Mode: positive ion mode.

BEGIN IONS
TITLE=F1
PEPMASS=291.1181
291.1188 100 precursor
273.1078 69 C11H17N2O6+ loss of H2O
195.0764 36 C9H11N2O3+ loss of C2H8O4
213.0868 27 C9H13N2O4+ loss of C2H6O3
129.0657 6 C5H9N2O2+
255.0971 6 C11H15N2O5+ loss of 2 H2O
183.0762 4 C8H11N2O3+
225.0868 3 C10H13N2O4+ loss of CH6O3
243.0975 3 C10H15N2O5+ loss of CH4O2
219.0274 3
237.0866 2
271.0049 2
171.0767 2
208.9919 2
END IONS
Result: Best ion formula, uncertain: C11H19N2O7+. Observed at 1.8 min.

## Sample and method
Source: Homo sapiens
Method: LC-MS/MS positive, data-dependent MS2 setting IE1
Material: stool
Extract: wet
Treatment: vegan diet
Dataset: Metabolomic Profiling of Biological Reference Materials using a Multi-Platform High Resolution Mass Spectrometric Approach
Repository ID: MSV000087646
